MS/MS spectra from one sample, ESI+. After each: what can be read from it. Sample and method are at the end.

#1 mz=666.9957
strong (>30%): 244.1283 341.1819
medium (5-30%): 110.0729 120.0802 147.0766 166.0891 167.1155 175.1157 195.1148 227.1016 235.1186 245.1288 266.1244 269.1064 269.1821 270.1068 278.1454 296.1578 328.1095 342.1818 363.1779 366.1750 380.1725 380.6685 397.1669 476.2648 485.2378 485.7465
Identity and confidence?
Fragments with one fitting formula: 120.0802 C8H10N+. Retention time: 262 s.

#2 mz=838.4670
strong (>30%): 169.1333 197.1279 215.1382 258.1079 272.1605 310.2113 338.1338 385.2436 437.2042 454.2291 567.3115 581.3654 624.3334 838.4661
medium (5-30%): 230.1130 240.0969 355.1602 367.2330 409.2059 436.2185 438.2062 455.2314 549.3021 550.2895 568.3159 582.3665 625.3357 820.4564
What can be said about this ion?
Tentatively CC(C)CC(NC(=O)C(NC(=O)C1CCCN1C(=O)C(CCC(=O)O)NC(=O)C(N)CCC(N)=O)C(C)C)C(=O)NCC(=O)N1CCCC1C(=O)NC(C(=O)O)C(C)C or a related isomer (C38H63N9O12, [M+H]+). Class: Polypeptides. Confidence 0.51. Retention time: 247 s.
Structure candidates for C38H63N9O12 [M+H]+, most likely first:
CC(C)CC(NC(=O)C(NC(=O)C1CCCN1C(=O)C(CCC(=O)O)NC(=O)C(N)CCC(N)=O)C(C)C)C(=O)NCC(=O)N1CCCC1C(=O)NC(C(=O)O)C(C)C (0.38)
other (0.62)
Fragment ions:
838.4661: C38H64N9O12+ precursor
820.4564: C38H62N9O11+ (H2O lost)
310.2113: C16H28N3O3+
240.0969: C10H14N3O4+
215.1382: C10H19N2O3+
197.1279: C10H17N2O2+
169.1333: C9H17N2O+

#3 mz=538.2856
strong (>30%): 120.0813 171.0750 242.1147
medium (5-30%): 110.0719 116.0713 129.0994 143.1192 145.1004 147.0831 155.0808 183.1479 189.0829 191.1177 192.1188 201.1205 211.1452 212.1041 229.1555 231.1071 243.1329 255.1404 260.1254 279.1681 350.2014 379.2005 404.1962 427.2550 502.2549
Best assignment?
Fragments with one fitting formula: 145.1004 C11H13+, 120.0813 C8H10N+, 116.0713 C5H10NO2+. Retention time: 244 s.

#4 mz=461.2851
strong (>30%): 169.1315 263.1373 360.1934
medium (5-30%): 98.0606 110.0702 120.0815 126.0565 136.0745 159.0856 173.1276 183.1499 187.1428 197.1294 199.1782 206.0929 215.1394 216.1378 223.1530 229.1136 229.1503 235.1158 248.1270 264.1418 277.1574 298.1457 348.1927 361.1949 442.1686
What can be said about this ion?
Fragments with one fitting formula: 120.0815 C8H10N+, 98.0606 C5H8NO+. Retention time: 228 s.

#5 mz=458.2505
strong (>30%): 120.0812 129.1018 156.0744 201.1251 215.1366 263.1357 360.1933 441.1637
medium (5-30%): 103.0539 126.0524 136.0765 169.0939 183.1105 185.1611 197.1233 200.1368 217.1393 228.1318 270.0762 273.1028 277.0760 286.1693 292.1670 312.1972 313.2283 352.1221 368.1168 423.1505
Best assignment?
Fragments with one fitting formula: 120.0812 C8H10N+, 103.0539 C8H7+. Retention time: 249 s.

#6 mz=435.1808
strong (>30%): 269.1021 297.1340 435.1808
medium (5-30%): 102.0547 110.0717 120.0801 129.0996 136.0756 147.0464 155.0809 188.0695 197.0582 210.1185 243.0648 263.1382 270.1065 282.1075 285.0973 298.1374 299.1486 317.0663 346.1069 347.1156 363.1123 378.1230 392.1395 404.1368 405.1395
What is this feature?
Precursor loses CH5N to 404.1368. Fragments with one fitting formula: 120.0801 C8H10N+, 102.0547 C4H8NO2+. Formula candidates: C18H31N2O8S+ (score 0.13, explains 97%). Retention time: 257 s.

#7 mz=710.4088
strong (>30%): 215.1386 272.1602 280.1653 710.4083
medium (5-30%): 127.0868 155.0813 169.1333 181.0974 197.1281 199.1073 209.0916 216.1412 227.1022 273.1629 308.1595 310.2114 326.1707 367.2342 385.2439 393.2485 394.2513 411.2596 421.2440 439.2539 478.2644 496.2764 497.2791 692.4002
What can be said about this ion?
Tentatively CC(C)CC(NC(=O)C(NC(=O)C1CCCN1C(=O)C(N)CCC(=O)O)C(C)C)C(=O)NCC(=O)N1CCCC1C(=O)NC(C(=O)O)C(C)C or a related isomer (C33H55N7O10, [M+H]+). Class: Polypeptides. Confidence 0.66. Retention time: 244 s.
Structure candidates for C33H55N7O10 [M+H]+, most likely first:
CC(C)CC(NC(=O)C(NC(=O)C1CCCN1C(=O)C(N)CCC(=O)O)C(C)C)C(=O)NCC(=O)N1CCCC1C(=O)NC(C(=O)O)C(C)C (0.66)
other (0.34)
Fragment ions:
710.4083: C33H56N7O10+ precursor
692.4002: C33H54N7O9+ (H2O lost)
496.2764: C23H38N5O7+
310.2114: C16H28N3O3+
280.1653: C14H22N3O3+
215.1386: C10H19N2O3+
209.0916: C10H13N2O3+
199.1073: C9H15N2O3+
197.1281: C10H17N2O2+
181.0974: C9H13N2O2+
169.1333: C9H17N2O+
155.0813: C7H11N2O2+
127.0868: C6H11N2O+

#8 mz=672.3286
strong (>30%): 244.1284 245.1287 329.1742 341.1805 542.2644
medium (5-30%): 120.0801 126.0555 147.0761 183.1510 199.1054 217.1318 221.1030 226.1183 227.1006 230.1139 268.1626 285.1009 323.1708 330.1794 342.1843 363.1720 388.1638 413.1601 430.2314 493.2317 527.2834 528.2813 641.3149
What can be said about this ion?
Fragments with one fitting formula: 126.0555 C6H8NO2+, 120.0801 C8H10N+. Retention time: 234 s.

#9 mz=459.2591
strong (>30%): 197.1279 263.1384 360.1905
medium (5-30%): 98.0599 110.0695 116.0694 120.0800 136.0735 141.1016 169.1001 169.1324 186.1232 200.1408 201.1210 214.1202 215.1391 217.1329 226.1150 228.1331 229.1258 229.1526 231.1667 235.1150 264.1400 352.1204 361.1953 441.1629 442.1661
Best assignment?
Likely formula C24H34N4O5 ([M+H]+, ion C24H35N4O5+). Class: Polypeptides. This scan alone may not settle the call. Confidence 0.81. Retention time: 229 s.
Structure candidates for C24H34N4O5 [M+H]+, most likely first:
CC(C)C(N)C(=O)N1CCCC1C(=O)N1CCCC1C(=O)NC(Cc1ccccc1)C(=O)O (in silico) (0.19)
other (0.81)
Fragment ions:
360.1905: C19H26N3O4+ (C5H9NO lost)
263.1384: C14H19N2O3+
229.1526: C11H21N2O3+
228.1331: C10H18N3O3+
217.1329: C13H17N2O+
215.1391: C10H19N2O3+
197.1279: C10H17N2O2+
186.1232: C8H16N3O2+
169.1324: C9H17N2O+
169.1001: C13H13+
141.1016: C7H13N2O+
120.0800: C8H10N+
116.0694: C5H10NO2+
98.0599: C5H8NO+

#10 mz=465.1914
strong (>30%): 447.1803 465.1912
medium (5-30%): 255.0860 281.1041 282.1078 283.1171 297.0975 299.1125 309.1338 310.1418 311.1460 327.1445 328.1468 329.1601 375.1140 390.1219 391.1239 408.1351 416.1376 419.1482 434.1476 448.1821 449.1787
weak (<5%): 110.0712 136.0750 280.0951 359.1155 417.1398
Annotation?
Tentative composition C20H29N6O5S+. Confidence 0.69. Retention time: 243 s.
Fragment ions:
465.1912: C20H29N6O5S+ precursor
447.1803: C20H27N6O4S+ (H2O lost)
434.1476: C19H24N5O5S+ (CH5N lost)
419.1482: C18H23N6O4S+ (C2H6O lost)
416.1376: C19H22N5O4S+ (CH7NO lost)
390.1219: C17H20N5O4S+ (C3H9NO lost)
359.1155: C17H19N4O3S+
311.1460: C12H19N6O4+
136.0750: C8H10NO+
110.0712: C5H8N3+

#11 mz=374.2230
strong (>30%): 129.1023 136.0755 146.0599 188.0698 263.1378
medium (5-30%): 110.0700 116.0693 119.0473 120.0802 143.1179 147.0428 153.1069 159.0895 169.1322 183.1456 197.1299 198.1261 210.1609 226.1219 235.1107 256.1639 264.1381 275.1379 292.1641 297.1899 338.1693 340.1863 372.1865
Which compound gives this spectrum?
Fragments with one fitting formula: 143.1179 C7H15N2O+, 129.1023 C6H13N2O+, 120.0802 C8H10N+, 116.0693 C5H10NO2+. Retention time: 237 s.

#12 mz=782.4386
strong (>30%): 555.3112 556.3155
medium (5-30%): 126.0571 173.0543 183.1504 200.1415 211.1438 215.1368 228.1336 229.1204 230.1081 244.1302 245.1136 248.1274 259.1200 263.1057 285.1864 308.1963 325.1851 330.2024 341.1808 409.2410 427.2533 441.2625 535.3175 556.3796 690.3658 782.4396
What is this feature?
Tentative composition C35H60N9O11+. Confidence 0.54. Retention time: 234 s.
Structure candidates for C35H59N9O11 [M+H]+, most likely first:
CCC(C)C(NC(=O)C(N)CC(N)=O)C(=O)N1CCCC1C(=O)N1CCCC1C(=O)NC(CC(C)C)C(=O)NC(C(=O)NC(CCC(N)=O)C(=O)O)C(C)O (0.15)
other (0.85)
Fragment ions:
782.4396: C35H60N9O11+ precursor
308.1963: C16H26N3O3+
285.1864: C8H25N6O5+
248.1274: C14H18NO3+
228.1336: C10H18N3O3+
211.1438: C11H19N2O2+
173.0543: C6H9N2O4+

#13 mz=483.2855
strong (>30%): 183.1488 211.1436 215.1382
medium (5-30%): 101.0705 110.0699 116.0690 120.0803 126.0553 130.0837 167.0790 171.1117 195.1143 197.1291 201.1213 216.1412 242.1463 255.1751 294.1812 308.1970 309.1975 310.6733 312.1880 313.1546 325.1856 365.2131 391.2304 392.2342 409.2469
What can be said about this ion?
Fragments with one fitting formula: 126.0553 C6H8NO2+, 120.0803 C8H10N+, 101.0705 C4H9N2O+. Retention time: 251 s.

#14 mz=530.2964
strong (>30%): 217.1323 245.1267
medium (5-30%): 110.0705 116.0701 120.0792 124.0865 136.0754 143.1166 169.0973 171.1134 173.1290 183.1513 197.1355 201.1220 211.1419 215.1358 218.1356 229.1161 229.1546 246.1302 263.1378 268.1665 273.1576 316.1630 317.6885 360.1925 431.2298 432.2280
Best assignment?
Tentative composition C27H40N5O6+. Confidence 0.56. Retention time: 237 s.
Fragment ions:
432.2280: C26H30N3O3+ (CH10N2O3 lost)
431.2298: C22H31N4O5+ (C5H9NO lost)
263.1378: C14H19N2O3+
229.1546: C11H21N2O3+
217.1323: C13H17N2O+
201.1220: C9H17N2O3+
173.1290: C8H17N2O2+
171.1134: C8H15N2O2+
169.0973: C8H13N2O2+
143.1166: C7H15N2O+
136.0754: C8H10NO+
124.0865: C6H10N3+
116.0701: C5H10NO2+
110.0705: C5H8N3+

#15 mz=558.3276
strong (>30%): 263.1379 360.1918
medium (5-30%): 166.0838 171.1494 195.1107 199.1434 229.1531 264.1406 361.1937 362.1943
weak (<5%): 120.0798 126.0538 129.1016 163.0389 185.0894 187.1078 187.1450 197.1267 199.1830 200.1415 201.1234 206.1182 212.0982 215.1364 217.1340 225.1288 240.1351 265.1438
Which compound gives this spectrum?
Likely CC(C)C(N)C(=O)NC(C(=O)N1CCCC1C(=O)N1CCCC1C(=O)NC(Cc1ccccc1)C(=O)O)C(C)C or a close isomer (C29H43N5O6, [M+H]+). Class: Polypeptides. Confidence 0.76. Retention time: 257 s.
Structure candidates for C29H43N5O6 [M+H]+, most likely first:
CC(C)C(N)C(=O)NC(C(=O)N1CCCC1C(=O)N1CCCC1C(=O)NC(Cc1ccccc1)C(=O)O)C(C)C (0.76)
other (0.24)
Fragment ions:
360.1918: C19H26N3O4+
263.1379: C14H19N2O3+
229.1531: C11H21N2O3+
217.1340: C13H17N2O+
199.1434: C10H19N2O2+
171.1494: C9H19N2O+
126.0538: C6H8NO2+
120.0798: C8H10N+

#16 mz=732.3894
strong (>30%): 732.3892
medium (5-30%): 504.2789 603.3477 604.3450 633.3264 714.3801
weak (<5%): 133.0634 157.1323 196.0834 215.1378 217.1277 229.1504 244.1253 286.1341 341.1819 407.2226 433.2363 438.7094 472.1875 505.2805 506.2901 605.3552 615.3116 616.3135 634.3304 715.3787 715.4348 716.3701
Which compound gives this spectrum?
Tentatively CC(C)CC(NC(=O)C(NC(=O)C1CCCN1C(=O)C(N)CCC(=O)O)C(C)C)C(=O)NCC(=O)N1CCCC1C(=O)NC(C(=O)O)C(C)C or a related isomer (C33H55N7O10, [M+Na]+). Class: Polypeptides. Another ion of the same compound would help confirm this. Confidence 0.59. Retention time: 245 s.
Fragment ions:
732.3892: C33H55N7NaO10+ precursor
714.3801: C33H53N7NaO9+ (H2O lost)
633.3264: C30H45N6O9+ (C3H10NNaO lost)
605.3552: C31H49N4O8+
215.1378: C10H19N2O3+
157.1323: C8H17N2O+

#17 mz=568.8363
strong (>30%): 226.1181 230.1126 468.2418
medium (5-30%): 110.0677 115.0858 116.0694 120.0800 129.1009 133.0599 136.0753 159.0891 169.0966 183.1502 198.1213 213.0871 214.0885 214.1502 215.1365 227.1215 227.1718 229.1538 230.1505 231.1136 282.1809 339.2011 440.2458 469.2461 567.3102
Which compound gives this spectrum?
Fragments with one fitting formula: 120.0800 C8H10N+, 116.0694 C5H10NO2+, 115.0858 C5H11N2O+. Retention time: 251 s.

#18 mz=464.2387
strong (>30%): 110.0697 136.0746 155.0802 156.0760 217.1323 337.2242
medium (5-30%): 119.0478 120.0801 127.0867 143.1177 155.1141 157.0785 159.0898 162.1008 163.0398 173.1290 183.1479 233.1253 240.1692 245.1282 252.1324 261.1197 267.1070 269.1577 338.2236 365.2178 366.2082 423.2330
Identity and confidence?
Fragments with one fitting formula: 156.0760 C6H10N3O2+, 127.0867 C6H11N2O+, 120.0801 C8H10N+. Formula candidates: C23H34N3O7+ (score 0.14, explains 86%). Retention time: 252 s.

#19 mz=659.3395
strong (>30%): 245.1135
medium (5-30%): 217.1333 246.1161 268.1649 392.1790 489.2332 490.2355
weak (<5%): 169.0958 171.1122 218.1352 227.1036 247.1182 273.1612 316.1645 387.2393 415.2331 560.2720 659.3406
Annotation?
Likely CC(NC(=O)C(N)C(C)C)C(=O)N1CCCC1C(=O)NC(Cc1ccccc1)C(=O)N1CCCC1C(=O)NC(CCC(=O)O)C(=O)O or a close isomer (C32H46N6O9, [M+H]+). Class: Carboxylic acids and derivatives. Confidence 0.80. Retention time: 227 s.
Structure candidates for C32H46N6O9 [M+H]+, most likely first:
CC(NC(=O)C(N)C(C)C)C(=O)N1CCCC1C(=O)NC(Cc1ccccc1)C(=O)N1CCCC1C(=O)NC(CCC(=O)O)C(=O)O (0.80)
other (0.20)
Fragment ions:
659.3406: C32H47N6O9+ precursor
489.2332: C24H33N4O7+
268.1649: C13H22N3O3+
217.1333: C13H17N2O+
169.0958: C8H13N2O2+

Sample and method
The study covers: Homo sapiens, Rattus norvegicus
Acquired on: maXis
Preparation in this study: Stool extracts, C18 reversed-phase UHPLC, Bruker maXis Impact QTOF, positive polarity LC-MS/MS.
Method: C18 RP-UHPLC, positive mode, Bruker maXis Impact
Material: stool
Dataset: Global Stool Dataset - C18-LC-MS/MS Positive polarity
Keywords: Stool
